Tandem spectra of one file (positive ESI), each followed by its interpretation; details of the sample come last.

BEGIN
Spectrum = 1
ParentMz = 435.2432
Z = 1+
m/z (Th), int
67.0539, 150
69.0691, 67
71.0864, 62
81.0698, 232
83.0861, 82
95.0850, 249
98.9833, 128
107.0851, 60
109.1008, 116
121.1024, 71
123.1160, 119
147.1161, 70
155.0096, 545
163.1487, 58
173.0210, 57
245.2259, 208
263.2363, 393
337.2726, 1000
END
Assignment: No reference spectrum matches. No formula scored well. By mass alone: 123.1160 C9H15+, 109.1008 C8H13+, 95.0850 C7H11+, 81.0698 C6H9+, 67.0539 C5H7+. It comes off at 7.2 min.

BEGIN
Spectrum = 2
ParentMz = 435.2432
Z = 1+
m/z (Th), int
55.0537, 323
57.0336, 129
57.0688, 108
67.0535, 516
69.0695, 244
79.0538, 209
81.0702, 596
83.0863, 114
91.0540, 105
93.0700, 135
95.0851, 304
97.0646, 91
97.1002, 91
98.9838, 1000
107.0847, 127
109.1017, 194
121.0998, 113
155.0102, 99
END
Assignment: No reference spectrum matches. No formula scored well. By mass alone: 95.0851 C7H11+, 81.0702 C6H9+, 69.0695 C5H9+, 67.0535 C5H7+, 55.0537 C4H7+. It comes off at 7.2 min.

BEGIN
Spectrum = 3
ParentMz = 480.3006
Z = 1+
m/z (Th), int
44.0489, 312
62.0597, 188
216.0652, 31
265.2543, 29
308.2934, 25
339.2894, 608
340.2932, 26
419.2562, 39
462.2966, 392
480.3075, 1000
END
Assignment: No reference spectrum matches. No formula scored well. By mass alone: 62.0597 C2H8NO+, 44.0489 C2H6N+. It comes off at 7.2 min.

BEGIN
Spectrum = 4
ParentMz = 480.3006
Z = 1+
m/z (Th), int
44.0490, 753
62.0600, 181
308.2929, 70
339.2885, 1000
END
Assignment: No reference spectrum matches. No formula scored well. By mass alone: 62.0600 C2H8NO+, 44.0490 C2H6N+. It comes off at 7.2 min.

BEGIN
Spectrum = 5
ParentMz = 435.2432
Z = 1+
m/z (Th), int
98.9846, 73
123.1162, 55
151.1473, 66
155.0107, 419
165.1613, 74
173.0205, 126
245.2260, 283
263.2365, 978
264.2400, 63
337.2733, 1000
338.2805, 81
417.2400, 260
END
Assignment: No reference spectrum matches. No formula scored well. By mass alone: 151.1473 C11H19+, 123.1162 C9H15+. It comes off at 7.2 min.

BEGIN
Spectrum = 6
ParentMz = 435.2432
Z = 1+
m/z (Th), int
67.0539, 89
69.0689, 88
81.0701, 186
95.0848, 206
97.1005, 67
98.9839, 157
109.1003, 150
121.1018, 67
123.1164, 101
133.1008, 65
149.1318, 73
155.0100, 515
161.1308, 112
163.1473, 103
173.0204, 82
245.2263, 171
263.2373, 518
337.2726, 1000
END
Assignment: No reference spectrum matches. No formula scored well. By mass alone: 163.1473 C12H19+, 123.1164 C9H15+, 109.1003 C8H13+, 95.0848 C7H11+, 81.0701 C6H9+. It comes off at 7.2 min.

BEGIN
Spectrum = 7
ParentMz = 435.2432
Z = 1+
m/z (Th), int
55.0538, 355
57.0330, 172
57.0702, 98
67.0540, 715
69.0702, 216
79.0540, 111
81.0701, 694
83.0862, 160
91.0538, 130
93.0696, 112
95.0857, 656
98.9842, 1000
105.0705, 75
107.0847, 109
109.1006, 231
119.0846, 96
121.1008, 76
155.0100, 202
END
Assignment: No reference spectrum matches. No formula scored well. By mass alone: 109.1006 C8H13+, 95.0857 C7H11+, 81.0701 C6H9+, 67.0540 C5H7+, 55.0538 C4H7+. It comes off at 7.2 min.

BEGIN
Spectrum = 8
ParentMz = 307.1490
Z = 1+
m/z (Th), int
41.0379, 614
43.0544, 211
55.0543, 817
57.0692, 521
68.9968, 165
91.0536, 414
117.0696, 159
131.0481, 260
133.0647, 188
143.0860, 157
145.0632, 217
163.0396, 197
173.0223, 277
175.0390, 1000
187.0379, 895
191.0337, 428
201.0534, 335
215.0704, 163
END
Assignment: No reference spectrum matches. No formula scored well. By mass alone: 91.0536 C7H7+, 57.0692 C4H9+, 55.0543 C4H7+, 43.0544 C3H7+, 41.0379 C3H5+. Possible markers: 91.0536 (benzyl or tropylium). It comes off at 7.2 min.

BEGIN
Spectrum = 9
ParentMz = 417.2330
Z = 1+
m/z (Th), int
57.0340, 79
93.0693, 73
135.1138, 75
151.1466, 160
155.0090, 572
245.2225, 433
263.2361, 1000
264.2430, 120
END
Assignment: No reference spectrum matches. No formula scored well. By mass alone: 93.0693 C7H9+, 57.0340 C3H5O+. It comes off at 7.2 min.

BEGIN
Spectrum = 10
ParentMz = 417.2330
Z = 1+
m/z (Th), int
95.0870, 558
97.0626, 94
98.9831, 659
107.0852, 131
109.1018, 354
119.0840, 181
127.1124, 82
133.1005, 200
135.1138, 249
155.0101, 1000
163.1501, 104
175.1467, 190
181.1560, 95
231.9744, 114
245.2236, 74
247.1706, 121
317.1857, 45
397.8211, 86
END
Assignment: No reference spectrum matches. No formula scored well. By mass alone: 133.1005 C10H13+, 127.1124 C8H15O+, 109.1018 C8H13+, 107.0852 C8H11+. It comes off at 7.2 min.

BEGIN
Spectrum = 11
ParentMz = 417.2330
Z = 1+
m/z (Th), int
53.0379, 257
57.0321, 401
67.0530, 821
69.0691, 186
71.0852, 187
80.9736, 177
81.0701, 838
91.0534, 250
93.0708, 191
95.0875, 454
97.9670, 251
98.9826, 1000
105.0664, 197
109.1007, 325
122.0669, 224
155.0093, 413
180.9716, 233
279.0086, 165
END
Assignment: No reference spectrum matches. No formula scored well. By mass alone: 109.1007 C8H13+, 93.0708 C7H9+, 91.0534 C7H7+, 81.0701 C6H9+, 53.0379 C4H5+. Possible markers: 91.0534 (benzyl or tropylium). It comes off at 7.2 min.

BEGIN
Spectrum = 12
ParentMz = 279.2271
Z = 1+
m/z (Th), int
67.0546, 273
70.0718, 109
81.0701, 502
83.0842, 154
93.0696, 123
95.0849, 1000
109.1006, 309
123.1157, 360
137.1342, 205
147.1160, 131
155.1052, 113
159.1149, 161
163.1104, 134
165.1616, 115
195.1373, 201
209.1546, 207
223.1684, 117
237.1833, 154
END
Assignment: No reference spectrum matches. Ranked ion formulas (unconfirmed): C13H31N2O4+ (score 0.21, explains 46%). By mass alone: 67.0546 C5H7+. It comes off at 7.2 min.

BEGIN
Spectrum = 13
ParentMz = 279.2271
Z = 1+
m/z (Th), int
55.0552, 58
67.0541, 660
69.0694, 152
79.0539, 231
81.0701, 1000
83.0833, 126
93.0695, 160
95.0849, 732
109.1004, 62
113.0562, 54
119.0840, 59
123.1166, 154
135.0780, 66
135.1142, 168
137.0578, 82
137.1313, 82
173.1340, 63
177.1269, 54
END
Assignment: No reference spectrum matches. No formula scored well. By mass alone: 79.0539 C6H7+, 69.0694 C5H9+, 67.0541 C5H7+, 55.0552 C4H7+. It comes off at 7.2 min.

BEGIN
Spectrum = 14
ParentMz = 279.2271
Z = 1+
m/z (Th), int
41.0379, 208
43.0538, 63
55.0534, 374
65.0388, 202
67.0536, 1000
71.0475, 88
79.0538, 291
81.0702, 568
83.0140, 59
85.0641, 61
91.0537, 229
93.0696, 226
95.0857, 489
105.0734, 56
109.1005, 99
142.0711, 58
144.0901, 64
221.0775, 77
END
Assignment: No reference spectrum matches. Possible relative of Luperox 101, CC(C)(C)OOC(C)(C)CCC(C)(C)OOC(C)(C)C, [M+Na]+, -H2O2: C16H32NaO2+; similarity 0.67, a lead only. Ranked ion formulas (unconfirmed): C13H31N2O4+ (score 0.29, explains 82%). By mass alone: 79.0538 C6H7+, 67.0536 C5H7+, 65.0388 C5H5+, 55.0534 C4H7+, 41.0379 C3H5+. It comes off at 7.2 min.

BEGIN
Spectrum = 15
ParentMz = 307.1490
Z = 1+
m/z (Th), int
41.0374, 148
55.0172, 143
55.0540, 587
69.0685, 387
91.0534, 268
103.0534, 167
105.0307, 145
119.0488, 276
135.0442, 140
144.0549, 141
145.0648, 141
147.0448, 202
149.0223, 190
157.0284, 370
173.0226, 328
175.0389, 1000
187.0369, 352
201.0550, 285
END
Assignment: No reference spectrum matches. No formula scored well. By mass alone: 103.0534 C8H7+, 91.0534 C7H7+, 55.0540 C4H7+, 55.0172 C3H3O+, 41.0374 C3H5+. Possible markers: 91.0534 (benzyl or tropylium). It comes off at 7.2 min.

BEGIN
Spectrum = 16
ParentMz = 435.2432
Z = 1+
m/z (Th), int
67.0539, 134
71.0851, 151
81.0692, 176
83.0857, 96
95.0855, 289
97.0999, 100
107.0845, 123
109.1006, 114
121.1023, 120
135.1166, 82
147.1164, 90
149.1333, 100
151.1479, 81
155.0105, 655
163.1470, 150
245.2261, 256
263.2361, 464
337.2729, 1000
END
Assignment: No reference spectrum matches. No formula scored well. By mass alone: 109.1006 C8H13+, 95.0855 C7H11+, 81.0692 C6H9+, 71.0851 C5H11+, 67.0539 C5H7+. It comes off at 7.3 min.

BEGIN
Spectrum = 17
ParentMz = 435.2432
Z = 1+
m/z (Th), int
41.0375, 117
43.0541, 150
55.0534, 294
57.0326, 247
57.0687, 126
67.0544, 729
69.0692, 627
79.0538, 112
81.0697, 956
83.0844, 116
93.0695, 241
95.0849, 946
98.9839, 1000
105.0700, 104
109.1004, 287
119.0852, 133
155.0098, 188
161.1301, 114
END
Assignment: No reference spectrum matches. No formula scored well. By mass alone: 95.0849 C7H11+, 81.0697 C6H9+, 69.0692 C5H9+, 67.0544 C5H7+, 55.0534 C4H7+. It comes off at 7.3 min.

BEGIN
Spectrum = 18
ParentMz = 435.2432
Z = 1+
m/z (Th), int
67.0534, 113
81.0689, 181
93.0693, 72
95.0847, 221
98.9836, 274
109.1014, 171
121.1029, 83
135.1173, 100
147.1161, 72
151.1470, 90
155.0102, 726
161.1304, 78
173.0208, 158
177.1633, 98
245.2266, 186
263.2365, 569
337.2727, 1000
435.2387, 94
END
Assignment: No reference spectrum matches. No formula scored well. By mass alone: 147.1161 C11H15+, 135.1173 C10H15+, 109.1014 C8H13+, 95.0847 C7H11+, 93.0693 C7H9+. It comes off at 7.3 min.

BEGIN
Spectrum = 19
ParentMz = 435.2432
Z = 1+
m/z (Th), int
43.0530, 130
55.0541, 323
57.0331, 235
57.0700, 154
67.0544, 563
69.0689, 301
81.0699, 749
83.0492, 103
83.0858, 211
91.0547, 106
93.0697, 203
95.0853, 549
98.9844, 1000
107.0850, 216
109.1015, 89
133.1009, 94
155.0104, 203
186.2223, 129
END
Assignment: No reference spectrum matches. No formula scored well. By mass alone: 95.0853 C7H11+, 81.0699 C6H9+, 69.0689 C5H9+, 67.0544 C5H7+, 55.0541 C4H7+. It comes off at 7.3 min.

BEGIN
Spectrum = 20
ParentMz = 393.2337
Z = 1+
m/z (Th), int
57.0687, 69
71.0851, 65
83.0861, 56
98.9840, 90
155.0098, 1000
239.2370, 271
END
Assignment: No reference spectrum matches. No formula scored well. By mass alone: 83.0861 C6H11+, 71.0851 C5H11+, 57.0687 C4H9+. It comes off at 7.3 min.

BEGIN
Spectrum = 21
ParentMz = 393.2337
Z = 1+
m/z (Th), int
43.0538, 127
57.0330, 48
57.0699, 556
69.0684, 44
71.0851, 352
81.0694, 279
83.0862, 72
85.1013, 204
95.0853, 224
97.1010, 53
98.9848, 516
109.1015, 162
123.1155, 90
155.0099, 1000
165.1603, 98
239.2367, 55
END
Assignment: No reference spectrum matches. No formula scored well. By mass alone: 95.0853 C7H11+, 85.1013 C6H13+, 81.0694 C6H9+, 71.0851 C5H11+, 57.0699 C4H9+. It comes off at 7.3 min.

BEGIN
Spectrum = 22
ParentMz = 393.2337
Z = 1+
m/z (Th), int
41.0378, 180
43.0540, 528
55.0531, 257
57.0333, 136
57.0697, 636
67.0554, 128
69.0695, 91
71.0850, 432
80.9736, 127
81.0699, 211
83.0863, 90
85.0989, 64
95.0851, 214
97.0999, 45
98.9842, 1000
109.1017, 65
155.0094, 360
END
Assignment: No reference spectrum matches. No formula scored well. By mass alone: 95.0851 C7H11+, 71.0850 C5H11+, 57.0697 C4H9+, 55.0531 C4H7+, 43.0540 C3H7+. It comes off at 7.3 min.

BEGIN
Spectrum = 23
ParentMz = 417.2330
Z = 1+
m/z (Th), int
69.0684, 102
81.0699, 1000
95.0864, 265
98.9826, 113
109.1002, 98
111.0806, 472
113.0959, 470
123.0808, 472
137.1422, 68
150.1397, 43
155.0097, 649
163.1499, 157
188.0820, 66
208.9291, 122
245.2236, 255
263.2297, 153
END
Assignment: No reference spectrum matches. No formula scored well. By mass alone: 123.0808 C8H11O+, 95.0864 C7H11+, 81.0699 C6H9+. It comes off at 7.3 min.

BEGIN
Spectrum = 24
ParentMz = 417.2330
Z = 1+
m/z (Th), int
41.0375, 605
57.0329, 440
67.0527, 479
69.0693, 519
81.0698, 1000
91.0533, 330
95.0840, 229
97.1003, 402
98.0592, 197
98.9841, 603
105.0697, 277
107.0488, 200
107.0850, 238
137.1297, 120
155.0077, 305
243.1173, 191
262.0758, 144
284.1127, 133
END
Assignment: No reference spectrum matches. No formula scored well. By mass alone: 97.1003 C7H13+, 81.0698 C6H9+, 69.0693 C5H9+, 57.0329 C3H5O+, 41.0375 C3H5+. It comes off at 7.3 min.

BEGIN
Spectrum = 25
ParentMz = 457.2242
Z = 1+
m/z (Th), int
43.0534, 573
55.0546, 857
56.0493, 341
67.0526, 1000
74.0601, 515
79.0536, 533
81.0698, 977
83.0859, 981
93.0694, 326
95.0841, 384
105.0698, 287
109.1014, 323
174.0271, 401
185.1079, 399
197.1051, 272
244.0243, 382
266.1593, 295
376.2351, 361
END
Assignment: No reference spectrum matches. No formula scored well. By mass alone: 83.0859 C6H11+, 81.0698 C6H9+, 79.0536 C6H7+, 55.0546 C4H7+, 43.0534 C3H7+. It comes off at 7.3 min.

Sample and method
Organism: Penicillium atrosanguineum
MS platform: 6545 Q-TOF LC/MS
Preparation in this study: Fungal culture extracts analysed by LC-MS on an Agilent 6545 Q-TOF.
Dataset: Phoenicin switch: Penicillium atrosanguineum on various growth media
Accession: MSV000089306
